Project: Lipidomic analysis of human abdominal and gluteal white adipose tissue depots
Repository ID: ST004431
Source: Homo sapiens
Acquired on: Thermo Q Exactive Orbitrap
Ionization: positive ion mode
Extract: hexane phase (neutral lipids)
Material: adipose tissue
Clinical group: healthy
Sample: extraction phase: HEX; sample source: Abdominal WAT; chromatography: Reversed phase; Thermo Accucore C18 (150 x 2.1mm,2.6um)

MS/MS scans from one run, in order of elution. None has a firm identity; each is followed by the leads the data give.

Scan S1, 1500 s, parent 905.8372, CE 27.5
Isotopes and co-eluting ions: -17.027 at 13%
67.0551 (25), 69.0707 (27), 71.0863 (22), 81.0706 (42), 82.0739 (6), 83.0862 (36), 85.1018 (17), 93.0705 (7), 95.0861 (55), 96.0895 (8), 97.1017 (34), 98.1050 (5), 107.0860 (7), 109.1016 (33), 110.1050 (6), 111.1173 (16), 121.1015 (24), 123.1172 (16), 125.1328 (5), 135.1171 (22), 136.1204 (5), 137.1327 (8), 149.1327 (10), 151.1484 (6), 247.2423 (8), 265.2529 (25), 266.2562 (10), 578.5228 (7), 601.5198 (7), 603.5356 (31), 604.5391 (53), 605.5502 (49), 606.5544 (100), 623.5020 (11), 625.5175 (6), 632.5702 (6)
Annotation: By mass alone: 151.1484 C11H19+, 111.1173 C8H15+, 109.1016 C8H13+, 107.0860 C8H11+, 97.1017 C7H13+, 95.0861 C7H11+, 93.0705 C7H9+, 85.1018 C6H13+, 83.0862 C6H11+, 81.0706 C6H9+, 71.0863 C5H11+, 69.0707 C5H9+, 67.0551 C5H7+.

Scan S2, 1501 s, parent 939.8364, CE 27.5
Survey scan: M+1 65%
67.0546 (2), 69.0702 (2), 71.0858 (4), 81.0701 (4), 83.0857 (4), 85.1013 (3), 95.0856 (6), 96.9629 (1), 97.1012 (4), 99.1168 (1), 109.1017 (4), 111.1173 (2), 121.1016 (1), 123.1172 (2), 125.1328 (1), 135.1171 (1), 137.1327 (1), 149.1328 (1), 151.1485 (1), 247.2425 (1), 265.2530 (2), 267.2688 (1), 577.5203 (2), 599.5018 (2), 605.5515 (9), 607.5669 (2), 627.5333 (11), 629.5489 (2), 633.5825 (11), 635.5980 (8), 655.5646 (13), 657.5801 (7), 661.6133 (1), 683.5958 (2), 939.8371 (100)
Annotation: Ion C59H112NaO6+, likely [M+Na]+ of C59H112O6; structure open. Class: Glycerolipids. (p = 0.80).
Annotated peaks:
- 939.8371: C59H112NaO6+ (precursor)
- 683.5958: C43H80NaO4+
- 661.6133: C41H82NaO4+
- 657.5801: C41H78NaO4+
- 655.5646: C41H76NaO4+
- 635.5980: C39H80NaO4+
- 629.5489: C39H74NaO4+
- 627.5333: C39H72NaO4+
- 599.5018: C37H68NaO4+
- 267.2688: C18H35O+
- 265.2530: C18H33O+
- 125.1328: C9H17+
- 111.1173: C8H15+
- 109.1017: C8H13+
- 97.1012: C7H13+
- 95.0856: C7H11+
- 85.1013: C6H13+
- 83.0857: C6H11+
- 81.0701: C6H9+
- 71.0858: C5H11+
- 69.0702: C5H9+
- 67.0546: C5H7+

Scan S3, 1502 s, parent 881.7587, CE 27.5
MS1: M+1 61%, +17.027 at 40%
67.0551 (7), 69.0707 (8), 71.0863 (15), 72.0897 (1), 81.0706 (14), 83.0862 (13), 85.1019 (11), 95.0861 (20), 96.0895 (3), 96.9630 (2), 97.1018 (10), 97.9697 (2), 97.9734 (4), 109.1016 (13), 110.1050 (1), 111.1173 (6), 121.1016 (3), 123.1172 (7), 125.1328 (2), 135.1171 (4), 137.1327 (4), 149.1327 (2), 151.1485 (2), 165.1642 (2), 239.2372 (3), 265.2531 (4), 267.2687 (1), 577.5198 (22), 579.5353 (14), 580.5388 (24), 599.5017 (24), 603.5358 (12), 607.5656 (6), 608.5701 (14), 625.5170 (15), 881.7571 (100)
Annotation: Ion C55H102NaO6+, likely [M+Na]+ of C55H102O6; structure open. Class: Glycerolipids. (p = 0.89).
Annotated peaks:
- 881.7571: C55H102NaO6+ (precursor)
- 607.5656: C37H76NaO4+
- 599.5017: C37H68NaO4+
- 579.5353: C35H72NaO4+
- 267.2687: C18H35O+
- 265.2531: C18H33O+
- 239.2372: C16H31O+
- 165.1642: C12H21+
- 151.1485: C11H19+
- 125.1328: C9H17+
- 111.1173: C8H15+
- 109.1016: C8H13+
- 97.1018: C7H13+
- 95.0861: C7H11+
- 85.1019: C6H13+
- 83.0862: C6H11+
- 81.0706: C6H9+
- 71.0863: C5H11+
- 69.0707: C5H9+
- 67.0551: C5H7+

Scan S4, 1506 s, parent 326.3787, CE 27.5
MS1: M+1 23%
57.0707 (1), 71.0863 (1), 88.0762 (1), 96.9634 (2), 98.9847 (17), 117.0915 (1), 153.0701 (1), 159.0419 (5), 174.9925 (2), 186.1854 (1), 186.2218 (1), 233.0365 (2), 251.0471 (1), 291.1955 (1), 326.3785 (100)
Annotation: Tentative composition C22H48N+.

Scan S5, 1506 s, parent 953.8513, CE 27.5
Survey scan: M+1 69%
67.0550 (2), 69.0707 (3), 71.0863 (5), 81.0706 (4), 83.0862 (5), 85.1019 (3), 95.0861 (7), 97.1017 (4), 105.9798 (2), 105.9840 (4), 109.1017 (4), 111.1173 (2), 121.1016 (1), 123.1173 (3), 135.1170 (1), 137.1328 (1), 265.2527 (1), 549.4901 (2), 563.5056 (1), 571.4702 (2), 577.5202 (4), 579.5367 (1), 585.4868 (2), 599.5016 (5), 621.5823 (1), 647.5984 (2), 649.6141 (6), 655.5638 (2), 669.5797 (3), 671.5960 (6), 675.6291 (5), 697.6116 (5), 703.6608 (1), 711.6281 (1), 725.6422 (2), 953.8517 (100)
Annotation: Tentative composition C60H114NaO6+. (p = 0.65).
Annotated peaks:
- 953.8517: C60H114NaO6+ (precursor)
- 711.6281: C45H84NaO4+
- 697.6116: C44H82NaO4+
- 675.6291: C42H84NaO4+
- 671.5960: C42H80NaO4+
- 621.5823: C38H78NaO4+
- 585.4868: C36H66NaO4+
- 111.1173: C8H15+
- 109.1017: C8H13+
- 97.1017: C7H13+
- 95.0861: C7H11+
- 85.1019: C6H13+
- 83.0862: C6H11+
- 81.0706: C6H9+
- 71.0863: C5H11+
- 69.0707: C5H9+
- 67.0550: C5H7+

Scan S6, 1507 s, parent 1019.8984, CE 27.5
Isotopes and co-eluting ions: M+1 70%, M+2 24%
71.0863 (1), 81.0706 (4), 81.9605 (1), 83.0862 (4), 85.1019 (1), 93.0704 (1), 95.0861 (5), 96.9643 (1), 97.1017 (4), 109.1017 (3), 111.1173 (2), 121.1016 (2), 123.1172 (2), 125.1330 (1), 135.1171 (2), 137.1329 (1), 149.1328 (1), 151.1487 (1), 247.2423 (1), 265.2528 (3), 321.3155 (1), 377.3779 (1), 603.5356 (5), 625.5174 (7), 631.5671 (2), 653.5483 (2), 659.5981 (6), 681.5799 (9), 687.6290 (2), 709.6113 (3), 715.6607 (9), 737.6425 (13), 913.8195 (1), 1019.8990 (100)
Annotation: Tentative composition C65H120NaO6+. Class: Glycerolipids. (p = 0.79).
Annotated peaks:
- 1019.8990: C65H120NaO6+ (precursor)
- 715.6607: C45H88NaO4+
- 687.6290: C43H84NaO4+
- 625.5174: C39H70NaO4+
- 377.3779: C24H50NaO+
- 321.3155: C20H42NaO+
- 247.2423: C18H31+
- 125.1330: C9H17+
- 111.1173: C8H15+
- 109.1017: C8H13+
- 97.1017: C7H13+
- 95.0861: C7H11+
- 93.0704: C7H9+
- 85.1019: C6H13+
- 83.0862: C6H11+
- 81.0706: C6H9+
- 71.0863: C5H11+

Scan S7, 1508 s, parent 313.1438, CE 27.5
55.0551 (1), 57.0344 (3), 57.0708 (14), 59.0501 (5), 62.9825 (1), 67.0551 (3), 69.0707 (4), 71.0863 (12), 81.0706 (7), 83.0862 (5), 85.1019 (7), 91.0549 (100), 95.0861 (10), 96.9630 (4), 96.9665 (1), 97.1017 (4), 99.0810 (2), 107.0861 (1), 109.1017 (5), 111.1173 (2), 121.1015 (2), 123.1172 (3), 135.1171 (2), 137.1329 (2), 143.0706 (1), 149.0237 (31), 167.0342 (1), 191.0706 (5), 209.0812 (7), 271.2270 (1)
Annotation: [M+H]+ of C19H20O4; probably Benzyl butyl phthalate, CCCCOC(=O)c1ccccc1C(=O)OCc1ccccc1 or a near isomer. Class: Benzene and substituted derivatives. (p = 0.89) The spectrum may be mixed.
Annotated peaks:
- 209.0812: C11H13O4+ loss of C8H8
- 191.0706: C11H11O3+ loss of C8H10O
- 149.0237: C8H5O3+ loss of C11H16O
- 109.1017: C8H13+
- 95.0861: C7H11+
- 91.0549: C7H7+
- 85.1019: C6H13+
- 83.0862: C6H11+
- 81.0706: C6H9+
- 71.0863: C5H11+
- 69.0707: C5H9+
- 59.0501: C3H7O+
- 57.0708: C4H9+
Candidates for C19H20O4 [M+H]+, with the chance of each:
- Benzyl butyl phthalate, CCCCOC(=O)c1ccccc1C(=O)OCc1ccccc1, p=0.89
- none of these, p=0.11

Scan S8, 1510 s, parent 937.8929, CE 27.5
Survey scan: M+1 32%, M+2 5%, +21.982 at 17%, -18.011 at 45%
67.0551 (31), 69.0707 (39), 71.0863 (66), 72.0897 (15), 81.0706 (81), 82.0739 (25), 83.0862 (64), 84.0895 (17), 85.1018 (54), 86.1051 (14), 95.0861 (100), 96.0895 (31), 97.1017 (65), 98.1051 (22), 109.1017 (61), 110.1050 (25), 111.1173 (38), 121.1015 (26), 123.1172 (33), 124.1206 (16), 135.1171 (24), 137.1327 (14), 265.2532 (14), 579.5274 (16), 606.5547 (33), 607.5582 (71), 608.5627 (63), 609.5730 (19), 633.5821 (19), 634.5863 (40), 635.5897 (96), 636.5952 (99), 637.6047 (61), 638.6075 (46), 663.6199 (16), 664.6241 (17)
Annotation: Tentative composition C58H117N2O6+. This ion alone may not settle the call. (p = 0.64).
Annotated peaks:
- 636.5952: C40H78NO4+
- 633.5821: C36H77N2O6+
- 608.5627: C38H74NO4+
- 265.2532: C18H33O+
- 111.1173: C8H15+
- 109.1017: C8H13+
- 97.1017: C7H13+
- 95.0861: C7H11+
- 85.1018: C6H13+
- 83.0862: C6H11+
- 81.0706: C6H9+
- 71.0863: C5H11+
- 69.0707: C5H9+
- 67.0551: C5H7+

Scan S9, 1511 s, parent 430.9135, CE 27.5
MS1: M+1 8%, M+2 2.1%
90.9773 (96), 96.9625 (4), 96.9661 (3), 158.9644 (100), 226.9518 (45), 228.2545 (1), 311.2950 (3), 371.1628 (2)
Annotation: Reads as inorganic or metal-containing ion. (p = 0.80)

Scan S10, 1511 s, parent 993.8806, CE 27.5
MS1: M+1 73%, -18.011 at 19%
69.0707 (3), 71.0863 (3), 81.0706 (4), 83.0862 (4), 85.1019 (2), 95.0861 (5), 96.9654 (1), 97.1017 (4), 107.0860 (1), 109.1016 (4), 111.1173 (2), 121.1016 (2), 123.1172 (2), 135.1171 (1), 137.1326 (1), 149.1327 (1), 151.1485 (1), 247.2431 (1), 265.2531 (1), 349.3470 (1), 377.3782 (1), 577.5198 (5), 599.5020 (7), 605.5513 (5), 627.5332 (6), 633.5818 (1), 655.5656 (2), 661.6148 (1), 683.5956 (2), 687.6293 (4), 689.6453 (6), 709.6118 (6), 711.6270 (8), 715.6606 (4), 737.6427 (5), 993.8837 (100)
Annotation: Tentative composition C63H118NaO6+. Class: Glycerolipids. (p = 0.87).
Annotated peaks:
- 993.8837: C63H118NaO6+ (precursor)
- 715.6606: C45H88NaO4+
- 709.6118: C45H82NaO4+
- 687.6293: C43H84NaO4+
- 655.5656: C41H76NaO4+
- 633.5818: C39H78NaO4+
- 627.5332: C39H72NaO4+
- 599.5020: C37H68NaO4+
- 377.3782: C24H50NaO+
- 265.2531: C18H33O+
- 247.2431: C18H31+
- 151.1485: C11H19+
- 111.1173: C8H15+
- 109.1016: C8H13+
- 107.0860: C8H11+
- 97.1017: C7H13+
- 95.0861: C7H11+
- 85.1019: C6H13+
- 83.0862: C6H11+
- 81.0706: C6H9+
- 71.0863: C5H11+
- 69.0707: C5H9+

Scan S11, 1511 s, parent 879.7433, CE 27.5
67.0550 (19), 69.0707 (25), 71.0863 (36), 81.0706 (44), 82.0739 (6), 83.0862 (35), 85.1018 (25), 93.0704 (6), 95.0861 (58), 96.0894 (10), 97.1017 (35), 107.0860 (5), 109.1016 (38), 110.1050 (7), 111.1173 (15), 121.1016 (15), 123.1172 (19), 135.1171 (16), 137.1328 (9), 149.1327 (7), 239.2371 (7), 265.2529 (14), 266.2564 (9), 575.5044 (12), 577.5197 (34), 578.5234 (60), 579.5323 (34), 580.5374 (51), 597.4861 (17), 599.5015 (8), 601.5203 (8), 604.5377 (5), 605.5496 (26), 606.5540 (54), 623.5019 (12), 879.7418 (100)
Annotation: Tentative composition C55H100NaO6+. Class: Glycerolipids. A better scan would help confirm this. (p = 0.79) The spectrum may be mixed.
Annotated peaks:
- 879.7418: C55H100NaO6+ (precursor)
- 623.5019: C39H68NaO4+
- 605.5496: C37H74NaO4+
- 597.4861: C37H66NaO4+
- 577.5197: C35H70NaO4+
- 265.2529: C18H33O+
- 111.1173: C8H15+
- 109.1016: C8H13+
- 107.0860: C8H11+
- 97.1017: C7H13+
- 95.0861: C7H11+
- 93.0704: C7H9+
- 85.1018: C6H13+
- 83.0862: C6H11+
- 81.0706: C6H9+
- 71.0863: C5H11+
- 69.0707: C5H9+
- 67.0550: C5H7+

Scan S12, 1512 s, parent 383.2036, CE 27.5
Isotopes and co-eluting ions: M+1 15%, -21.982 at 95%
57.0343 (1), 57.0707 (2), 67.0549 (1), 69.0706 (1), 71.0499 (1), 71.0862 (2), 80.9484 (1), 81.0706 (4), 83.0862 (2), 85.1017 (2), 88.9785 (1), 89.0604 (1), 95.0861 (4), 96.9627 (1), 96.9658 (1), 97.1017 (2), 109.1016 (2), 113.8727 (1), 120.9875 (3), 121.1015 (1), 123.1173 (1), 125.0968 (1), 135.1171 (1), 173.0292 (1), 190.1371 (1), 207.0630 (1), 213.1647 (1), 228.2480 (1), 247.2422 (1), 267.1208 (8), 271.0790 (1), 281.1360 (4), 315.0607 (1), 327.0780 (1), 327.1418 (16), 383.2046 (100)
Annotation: Likely Tributyl citrate, CCCCOC(=O)CC(O)(CC(=O)OCCCC)C(=O)OCCCC (C18H32O7, [M+Na]+). Class: Carboxylic acids and derivatives. (p = 0.85).
Annotated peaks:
- 383.2046: C18H32NaO7+ (precursor)
- 327.1418: C14H24NaO7+ loss of C4H8
- 267.1208: C12H20NaO5+ loss of C6H12O2
- 213.1647: C16H21+ loss of C2H11NaO7
- 207.0630: C9H12NaO4+ loss of C9H20O3
- 125.0968: C8H13O+
- 109.1016: C8H13+
- 97.1017: C7H13+
- 95.0861: C7H11+
- 89.0604: C4H9O2+
- 85.1017: C6H13+
- 83.0862: C6H11+
- 81.0706: C6H9+
- 71.0862: C5H11+
- 71.0499: C4H7O+
- 69.0706: C5H9+
- 67.0549: C5H7+
- 57.0707: C4H9+
- 57.0343: C3H5O+
Candidates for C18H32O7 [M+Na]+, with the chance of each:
- Tributyl citrate, CCCCOC(=O)CC(O)(CC(=O)OCCCC)C(=O)OCCCC, p=0.85
- tris(2-methylpropyl) 2-hydroxypropane-1,2,3-tricarboxylate, CC(C)COC(=O)CC(O)(CC(=O)OCC(C)C)C(=O)OCC(C)C, p=0.04
- none of these, p=0.11

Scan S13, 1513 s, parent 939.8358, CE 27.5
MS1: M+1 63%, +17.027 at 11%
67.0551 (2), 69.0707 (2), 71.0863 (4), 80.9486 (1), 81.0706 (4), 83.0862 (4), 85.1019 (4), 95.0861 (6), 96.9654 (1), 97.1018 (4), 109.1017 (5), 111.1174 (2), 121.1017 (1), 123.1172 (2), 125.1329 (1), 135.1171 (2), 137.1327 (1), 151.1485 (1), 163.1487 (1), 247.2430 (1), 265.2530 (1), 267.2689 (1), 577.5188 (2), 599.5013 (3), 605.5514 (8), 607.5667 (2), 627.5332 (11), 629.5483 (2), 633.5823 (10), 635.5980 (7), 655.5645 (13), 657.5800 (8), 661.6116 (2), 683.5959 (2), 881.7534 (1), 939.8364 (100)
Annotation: Ion C59H112NaO6+, likely [M+Na]+ of C59H112O6; structure open. Class: Glycerolipids. (p = 0.80).
Annotated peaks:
- 939.8364: C59H112NaO6+ (precursor)
- 683.5959: C43H80NaO4+
- 661.6116: C41H82NaO4+
- 657.5800: C41H78NaO4+
- 655.5645: C41H76NaO4+
- 635.5980: C39H80NaO4+
- 633.5823: C39H78NaO4+
- 627.5332: C39H72NaO4+
- 577.5188: C35H70NaO4+
- 267.2689: C18H35O+
- 265.2530: C18H33O+
- 247.2430: C18H31+
- 151.1485: C11H19+
- 125.1329: C9H17+
- 111.1174: C8H15+
- 109.1017: C8H13+
- 97.1018: C7H13+
- 95.0861: C7H11+
- 85.1019: C6H13+
- 83.0862: C6H11+
- 81.0706: C6H9+
- 71.0863: C5H11+
- 69.0707: C5H9+
- 67.0551: C5H7+

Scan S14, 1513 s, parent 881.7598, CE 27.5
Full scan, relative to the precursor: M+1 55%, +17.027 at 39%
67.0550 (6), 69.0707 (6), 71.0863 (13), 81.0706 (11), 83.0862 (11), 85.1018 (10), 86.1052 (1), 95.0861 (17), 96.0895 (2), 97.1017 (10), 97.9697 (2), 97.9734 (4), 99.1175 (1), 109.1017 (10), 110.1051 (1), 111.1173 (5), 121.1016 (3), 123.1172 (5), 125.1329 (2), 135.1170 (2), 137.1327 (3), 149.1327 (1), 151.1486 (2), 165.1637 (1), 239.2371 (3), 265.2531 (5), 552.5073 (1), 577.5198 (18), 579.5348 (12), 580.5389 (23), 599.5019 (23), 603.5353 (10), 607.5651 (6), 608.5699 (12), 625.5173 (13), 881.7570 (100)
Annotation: Ion C55H102NaO6+, likely [M+Na]+ of C55H102O6; structure open. Class: Glycerolipids. (p = 0.73).
Annotated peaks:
- 881.7570: C55H102NaO6+ (precursor)
- 607.5651: C37H76NaO4+
- 603.5353: C37H72NaO4+
- 599.5019: C37H68NaO4+
- 579.5348: C35H72NaO4+
- 265.2531: C18H33O+
- 165.1637: C12H21+
- 151.1486: C11H19+
- 125.1329: C9H17+
- 111.1173: C8H15+
- 109.1017: C8H13+
- 99.1175: C7H15+
- 97.1017: C7H13+
- 95.0861: C7H11+
- 85.1018: C6H13+
- 83.0862: C6H11+
- 81.0706: C6H9+
- 71.0863: C5H11+
- 69.0707: C5H9+
- 67.0550: C5H7+

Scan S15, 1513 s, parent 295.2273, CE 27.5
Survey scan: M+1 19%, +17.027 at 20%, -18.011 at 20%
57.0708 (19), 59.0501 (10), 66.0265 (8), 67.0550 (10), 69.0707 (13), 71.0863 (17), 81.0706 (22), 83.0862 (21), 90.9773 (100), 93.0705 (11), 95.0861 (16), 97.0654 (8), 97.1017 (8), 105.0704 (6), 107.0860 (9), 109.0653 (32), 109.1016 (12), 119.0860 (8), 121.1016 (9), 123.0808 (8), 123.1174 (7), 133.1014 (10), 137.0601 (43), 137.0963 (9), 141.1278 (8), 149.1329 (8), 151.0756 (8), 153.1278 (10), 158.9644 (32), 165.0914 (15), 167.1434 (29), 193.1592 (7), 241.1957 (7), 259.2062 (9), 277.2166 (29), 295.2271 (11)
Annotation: Ion formula C18H31O3+; adduct and structure open. (p = 0.99).
Annotated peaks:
- 295.2271: C18H31O3+ (precursor)
- 277.2166: C18H29O2+ loss of H2O
- 259.2062: C18H27O+ loss of 2 H2O
- 241.1957: C18H25+ loss of 3 H2O
- 193.1592: C13H21O+ loss of C5H10O2
- 167.1434: C11H19O+ loss of C7H12O2
- 165.0914: C10H13O2+ loss of C8H18O
- 153.1278: C10H17O+ loss of C8H14O2
- 151.0756: C9H11O2+ loss of C9H20O
- 141.1278: C9H17O+ loss of C9H14O2
- 137.0963: C9H13O+ loss of C9H18O2
- 137.0601: C8H9O2+ loss of C10H22O
- 133.1014: C10H13+ loss of C8H18O3
- 123.0808: C8H11O+ loss of C10H20O2
- 119.0860: C9H11+ loss of C9H20O3
- 109.1016: C8H13+ loss of C10H18O3
- 109.0653: C7H9O+ loss of C11H22O2
- 107.0860: C8H11+ loss of C10H20O3
- 105.0704: C8H9+ loss of C10H22O3
- 97.1017: C7H13+ loss of C11H18O3
- 97.0654: C6H9O+ loss of C12H22O2
- 95.0861: C7H11+
- 93.0705: C7H9+
- 83.0862: C6H11+
- 81.0706: C6H9+
- 71.0863: C5H11+
- 69.0707: C5H9+
- 67.0550: C5H7+
- 59.0501: C3H7O+
- 57.0708: C4H9+

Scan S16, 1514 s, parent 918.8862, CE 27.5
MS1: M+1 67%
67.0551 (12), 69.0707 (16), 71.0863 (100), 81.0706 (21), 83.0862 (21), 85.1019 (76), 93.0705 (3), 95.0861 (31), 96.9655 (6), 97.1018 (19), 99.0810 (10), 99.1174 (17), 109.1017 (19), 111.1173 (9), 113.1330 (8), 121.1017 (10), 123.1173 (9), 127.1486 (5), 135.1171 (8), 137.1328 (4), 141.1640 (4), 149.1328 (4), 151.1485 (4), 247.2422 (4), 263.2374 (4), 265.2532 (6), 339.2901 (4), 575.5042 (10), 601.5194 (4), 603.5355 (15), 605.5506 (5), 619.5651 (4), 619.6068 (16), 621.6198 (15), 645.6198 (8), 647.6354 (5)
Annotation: Tentative composition C59H116NO5+.
Annotated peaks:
- 647.6354: C43H83O3+
- 645.6198: C43H81O3+
- 621.6198: C41H81O3+
- 619.6068: C41H79O3+
- 339.2901: C21H39O3+
- 265.2532: C18H33O+
- 127.1486: C9H19+
- 113.1330: C8H17+
- 111.1173: C8H15+
- 109.1017: C8H13+
- 99.1174: C7H15+
- 99.0810: C6H11O+
- 97.1018: C7H13+
- 95.0861: C7H11+
- 85.1019: C6H13+
- 83.0862: C6H11+
- 81.0706: C6H9+
- 71.0863: C5H11+
- 69.0707: C5H9+
- 67.0551: C5H7+
